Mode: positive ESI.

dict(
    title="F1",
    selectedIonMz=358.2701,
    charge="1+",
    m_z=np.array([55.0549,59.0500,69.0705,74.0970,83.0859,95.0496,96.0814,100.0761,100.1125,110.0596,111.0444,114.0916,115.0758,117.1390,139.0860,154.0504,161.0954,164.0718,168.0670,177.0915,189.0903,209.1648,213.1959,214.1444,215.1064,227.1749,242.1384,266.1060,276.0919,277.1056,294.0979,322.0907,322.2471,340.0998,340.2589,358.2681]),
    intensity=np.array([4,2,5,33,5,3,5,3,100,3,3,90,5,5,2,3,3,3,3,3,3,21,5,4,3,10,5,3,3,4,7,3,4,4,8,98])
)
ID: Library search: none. Candidate ion formulas, none certain: C18H36N3O4+, score 0.60. The first would be C18H35N3O4 as [M+H]+. Assuming C18H36N3O4+: fragment formulas: 214.1444 C11H20NO3+, 213.1959 C12H25N2O+, 209.1648 C12H21N2O+, 117.1390 C6H17N2+, 115.0758 C6H11O2+, 114.0916 C6H12NO+, 100.1125 C6H14N+, 96.0814 C6H10N+, 83.0859 C6H11+, 74.0970 C4H12N+, 69.0705 C5H9+, 55.0549 C4H7+. Eluted at 134 s.

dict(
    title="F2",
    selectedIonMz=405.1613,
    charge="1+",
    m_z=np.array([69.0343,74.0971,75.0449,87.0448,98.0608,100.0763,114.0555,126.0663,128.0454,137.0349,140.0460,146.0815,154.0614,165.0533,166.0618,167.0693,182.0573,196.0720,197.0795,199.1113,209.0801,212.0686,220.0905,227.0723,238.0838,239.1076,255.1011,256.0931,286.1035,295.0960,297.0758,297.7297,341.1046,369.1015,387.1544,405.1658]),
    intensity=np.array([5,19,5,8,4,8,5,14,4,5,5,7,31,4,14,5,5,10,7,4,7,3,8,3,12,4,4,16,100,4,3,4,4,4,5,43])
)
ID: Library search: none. Candidate ion formulas, none certain: C15H25N4O9+, score 0.60. The first would be C15H24N4O9 as [M+H]+. Assuming C15H25N4O9+: fragment formulas: 286.1035 C11H16N3O6+, 256.0931 C10H14N3O5+, 238.0838 C10H12N3O4+, 196.0720 C8H10N3O3+, 182.0573 C7H8N3O3+, 166.0618 C7H8N3O2+, 154.0614 C6H8N3O2+, 146.0815 C6H12NO3+, 140.0460 C5H6N3O2+, 137.0349 C6H5N2O2+, 128.0454 C4H6N3O2+, 126.0663 C5H8N3O+, 114.0555 C5H8NO2+, 100.0763 C5H10NO+, 98.0608 C5H8NO+, 87.0448 C4H7O2+, 75.0449 C3H7O2+, 74.0971 C4H12N+, 69.0343 C4H5O+. Eluted at 135 s.

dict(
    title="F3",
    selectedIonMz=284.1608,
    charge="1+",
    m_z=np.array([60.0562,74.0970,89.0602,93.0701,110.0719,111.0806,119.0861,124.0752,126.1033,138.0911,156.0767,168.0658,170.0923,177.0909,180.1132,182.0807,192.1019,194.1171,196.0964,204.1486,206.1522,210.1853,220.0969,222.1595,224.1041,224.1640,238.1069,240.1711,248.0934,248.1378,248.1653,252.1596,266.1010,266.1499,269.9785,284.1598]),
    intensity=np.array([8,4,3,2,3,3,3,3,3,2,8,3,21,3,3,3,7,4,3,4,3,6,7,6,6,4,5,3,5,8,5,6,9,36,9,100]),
    ion=["","C4H12N+","C4H9O2+","C7H9+","C5H8N3+","C7H11O+","C9H11+","C7H10NO+","C6H12N3+","C8H12NO+","C6H10N3O2+","C8H10NO3+","C7H12N3O2+","C11H13O2+","C9H14N3O+","","C11H14NO2+","","","","","","C12H14NO3+","","C10H14N3O3+","","","C12H22N3O2+","","","","","","C13H20N3O3+","","C13H22N3O4+ (precursor)"]
)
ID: Ion formula probably C13H22N3O4+. This spectrum alone may not be enough to confirm it. (p = 0.53). Eluted at 135 s.
Possible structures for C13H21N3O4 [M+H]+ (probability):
  Pro-Ala-Pro, CC(NC(=O)C1CCCN1)C(=O)N1CCCC1C(=O)O (7%)
  Ala-Pro-Pro, CC(N)C(=O)N1CCCC1C(=O)N1CCCC1C(=O)O (4%)
  none of these (89%)

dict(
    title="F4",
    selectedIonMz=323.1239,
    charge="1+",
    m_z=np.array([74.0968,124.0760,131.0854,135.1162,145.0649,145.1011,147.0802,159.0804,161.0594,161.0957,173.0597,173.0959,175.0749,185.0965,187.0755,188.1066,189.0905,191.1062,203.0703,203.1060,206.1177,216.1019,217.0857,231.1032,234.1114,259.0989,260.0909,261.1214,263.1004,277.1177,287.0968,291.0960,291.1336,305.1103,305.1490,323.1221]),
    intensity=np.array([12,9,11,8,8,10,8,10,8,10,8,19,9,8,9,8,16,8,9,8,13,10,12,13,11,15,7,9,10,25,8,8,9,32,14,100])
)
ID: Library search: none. No confident formula. By mass alone: 145.0649 C10H9O+, 124.0760 C7H10NO+, 74.0968 C4H12N+. Eluted at 137 s.

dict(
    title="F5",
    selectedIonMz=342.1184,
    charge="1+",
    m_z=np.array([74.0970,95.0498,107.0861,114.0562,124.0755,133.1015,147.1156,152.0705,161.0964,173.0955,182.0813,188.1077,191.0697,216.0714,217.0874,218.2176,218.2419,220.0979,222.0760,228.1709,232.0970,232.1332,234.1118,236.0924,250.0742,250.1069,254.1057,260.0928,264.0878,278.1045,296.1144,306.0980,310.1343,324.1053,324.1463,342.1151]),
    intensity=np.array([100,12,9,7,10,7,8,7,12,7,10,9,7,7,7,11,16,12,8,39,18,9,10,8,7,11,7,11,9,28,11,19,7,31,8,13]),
    ion=["C4H12N+","C6H7O+","C8H11+","C5H8NO2+","C7H10NO+","C10H13+","","C8H10NO2+","C11H13O+","","C9H12NO3+","C12H14NO+","","C5H14NO8+","C13H13O3+","","","C12H14NO3+","C11H12NO4+","","C13H14NO3+","","","C12H14NO4+","","","","C14H14NO4+","C13H14NO5+","","C14H18NO6+","C15H16NO6+","","","",""]
)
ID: Ion C15H20NO8+, likely [M+H]+ of C15H19NO8; structure open. (p = 0.85). Eluted at 138 s.

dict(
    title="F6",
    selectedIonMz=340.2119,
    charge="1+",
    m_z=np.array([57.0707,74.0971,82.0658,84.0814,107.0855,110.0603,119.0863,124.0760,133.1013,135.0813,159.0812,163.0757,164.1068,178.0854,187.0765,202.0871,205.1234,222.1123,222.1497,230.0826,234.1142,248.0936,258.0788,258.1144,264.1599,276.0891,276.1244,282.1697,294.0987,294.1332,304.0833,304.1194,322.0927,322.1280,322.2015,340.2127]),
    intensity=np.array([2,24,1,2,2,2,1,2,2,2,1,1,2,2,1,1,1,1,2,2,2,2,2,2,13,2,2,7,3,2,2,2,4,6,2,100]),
    ion=["C4H9+","C4H12N+","C5H8N+","C5H10N+","C8H11+","C6H8NO+","C9H11+","C7H10NO+","C10H13+","C9H11O+","C11H11O+","C10H11O2+","C10H14NO+","","C12H11O2+","","C13H17O2+","C12H16NO3+","C13H20NO2+","","","","","","C15H22NO3+","","","","","","","","","","C18H28NO4+","C18H30NO5+ (precursor)"]
)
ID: Ion formula probably C18H30NO5+. (p = 0.76). Eluted at 139 s.

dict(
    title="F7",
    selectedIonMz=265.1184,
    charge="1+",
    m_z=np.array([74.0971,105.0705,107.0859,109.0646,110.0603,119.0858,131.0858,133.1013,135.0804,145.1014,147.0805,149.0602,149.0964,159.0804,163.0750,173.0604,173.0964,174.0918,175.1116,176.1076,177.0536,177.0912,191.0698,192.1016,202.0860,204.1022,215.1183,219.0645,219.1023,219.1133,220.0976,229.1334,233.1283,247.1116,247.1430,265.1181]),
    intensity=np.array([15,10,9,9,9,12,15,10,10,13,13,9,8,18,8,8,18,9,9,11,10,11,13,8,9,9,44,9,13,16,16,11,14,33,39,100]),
    ion=["C4H12N+","C8H9+","C8H11+","C7H9O+","C6H8NO+","C9H11+","C10H11+","C10H13+","C9H11O+","C11H13+","C10H11O+","C9H9O2+","C10H13O+","C11H11O+","C10H11O2+","C11H9O2+","C12H13O+","C11H12NO+","C12H15O+","C11H14NO+","","C11H13O2+","","C11H14NO2+","C12H12NO2+","C12H14NO2+","","","","C12H15N2O2+","C12H14NO3+","","","","","C13H17N2O4+ (precursor)"]
)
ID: Composition C13H17N2O4+; not identified further. (p = 0.98). Eluted at 141 s.

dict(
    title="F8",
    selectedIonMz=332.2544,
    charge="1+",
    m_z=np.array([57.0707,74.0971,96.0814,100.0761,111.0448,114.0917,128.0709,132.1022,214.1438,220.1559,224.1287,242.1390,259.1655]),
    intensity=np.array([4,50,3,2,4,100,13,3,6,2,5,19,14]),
    ion=["","C4H12N+","","","","C6H12NO+","C6H10NO2+","","C11H20NO3+","","","","C12H23N2O4+"]
)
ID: Ion formula probably C16H34N3O4+. (p = 0.61). Eluted at 141 s.

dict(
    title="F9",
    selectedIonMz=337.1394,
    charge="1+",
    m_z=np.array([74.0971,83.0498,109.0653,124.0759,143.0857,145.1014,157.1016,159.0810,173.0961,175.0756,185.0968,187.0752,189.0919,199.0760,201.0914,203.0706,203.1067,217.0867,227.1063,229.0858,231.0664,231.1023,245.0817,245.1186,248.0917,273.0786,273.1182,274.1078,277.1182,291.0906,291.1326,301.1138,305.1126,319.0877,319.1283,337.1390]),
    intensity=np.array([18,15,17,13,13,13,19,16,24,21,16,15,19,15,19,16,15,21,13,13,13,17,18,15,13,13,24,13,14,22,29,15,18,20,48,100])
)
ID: Likely metal adduct ion. (p = 0.53). Eluted at 142 s.

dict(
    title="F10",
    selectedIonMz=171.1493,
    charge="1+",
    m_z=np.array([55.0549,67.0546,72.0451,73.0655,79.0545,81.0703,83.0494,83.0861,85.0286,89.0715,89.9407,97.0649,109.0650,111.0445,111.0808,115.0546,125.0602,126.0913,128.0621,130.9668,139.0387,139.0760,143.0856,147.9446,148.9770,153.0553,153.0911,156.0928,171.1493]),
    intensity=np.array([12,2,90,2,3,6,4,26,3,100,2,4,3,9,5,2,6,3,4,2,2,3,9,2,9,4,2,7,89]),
    ion=["C4H7+","","C3H6NO+","","","C6H9+","","C6H11+","","C3H9N2O+","","","","","C7H11O+","","","","","","","","","","","","","","C9H19N2O+ (precursor)"]
)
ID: Ion C9H19N2O+, likely [M+H]+ of C9H18N2O; structure open. (p = 0.87). Eluted at 143 s.
Possible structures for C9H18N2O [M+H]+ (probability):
  3-Cyclohexyl-1,1-dimethylurea, CN(C)C(=O)NC1CCCCC1 (14%)
  none of these (86%)

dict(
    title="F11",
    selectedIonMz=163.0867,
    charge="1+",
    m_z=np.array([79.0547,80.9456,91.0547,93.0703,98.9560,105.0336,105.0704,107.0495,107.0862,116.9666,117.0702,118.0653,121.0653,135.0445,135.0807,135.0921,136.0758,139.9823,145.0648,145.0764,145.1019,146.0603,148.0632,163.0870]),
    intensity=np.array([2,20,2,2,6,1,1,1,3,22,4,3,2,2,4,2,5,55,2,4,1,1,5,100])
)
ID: Ion formula probably C9H11N2O+. Eluted at 143 s.

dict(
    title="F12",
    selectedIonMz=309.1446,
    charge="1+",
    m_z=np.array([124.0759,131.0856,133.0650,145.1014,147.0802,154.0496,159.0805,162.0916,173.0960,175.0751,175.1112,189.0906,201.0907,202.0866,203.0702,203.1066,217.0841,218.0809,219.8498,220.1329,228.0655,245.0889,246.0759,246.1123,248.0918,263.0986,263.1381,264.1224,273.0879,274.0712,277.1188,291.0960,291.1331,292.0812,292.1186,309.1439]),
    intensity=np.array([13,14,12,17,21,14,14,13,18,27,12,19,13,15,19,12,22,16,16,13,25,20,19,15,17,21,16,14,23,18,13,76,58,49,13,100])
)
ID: Composition C15H21N2O5+; not identified further. This scan alone may not settle the call. Eluted at 144 s.

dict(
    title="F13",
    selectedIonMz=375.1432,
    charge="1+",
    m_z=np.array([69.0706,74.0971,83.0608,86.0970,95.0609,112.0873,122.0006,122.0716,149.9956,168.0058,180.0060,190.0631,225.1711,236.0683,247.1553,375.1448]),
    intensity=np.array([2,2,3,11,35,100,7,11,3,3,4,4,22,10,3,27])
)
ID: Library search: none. No confident formula. By mass alone: 122.0716 C6H8N3+, 112.0873 C5H10N3+, 95.0609 C5H7N2+, 86.0970 C5H12N+. Eluted at 144 s.

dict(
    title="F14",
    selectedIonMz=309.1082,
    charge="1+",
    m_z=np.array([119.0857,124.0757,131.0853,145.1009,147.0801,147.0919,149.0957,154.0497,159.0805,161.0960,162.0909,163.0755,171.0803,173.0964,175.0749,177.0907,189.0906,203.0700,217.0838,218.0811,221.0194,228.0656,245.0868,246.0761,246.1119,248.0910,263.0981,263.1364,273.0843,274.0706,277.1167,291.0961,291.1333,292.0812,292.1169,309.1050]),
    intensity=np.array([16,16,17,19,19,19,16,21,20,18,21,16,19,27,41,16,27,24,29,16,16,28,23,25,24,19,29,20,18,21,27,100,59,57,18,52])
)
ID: Ion formula probably C14H17N2O6+. This scan alone may not settle the call. Eluted at 144 s.

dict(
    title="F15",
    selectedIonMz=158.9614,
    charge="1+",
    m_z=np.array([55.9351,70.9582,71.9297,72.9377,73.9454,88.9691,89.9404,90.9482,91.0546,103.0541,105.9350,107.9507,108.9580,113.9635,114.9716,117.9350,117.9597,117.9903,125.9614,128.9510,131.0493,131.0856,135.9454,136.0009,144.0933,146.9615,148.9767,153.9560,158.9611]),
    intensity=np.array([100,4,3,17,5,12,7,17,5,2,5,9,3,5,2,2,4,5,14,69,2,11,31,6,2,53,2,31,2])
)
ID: Likely inorganic or metal-containing ion. (p = 0.80). Eluted at 146 s.

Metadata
Source given for the study: environmental samples
Instrument: Q Exactive HF
Preparation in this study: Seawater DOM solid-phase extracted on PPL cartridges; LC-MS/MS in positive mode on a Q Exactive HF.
This injection: extract: PPL solid-phase extraction; method: LC-MS/MS positive mode, Q Exactive HF; material: seawater dissolved organic matter; setting: ocean cast 12
Project: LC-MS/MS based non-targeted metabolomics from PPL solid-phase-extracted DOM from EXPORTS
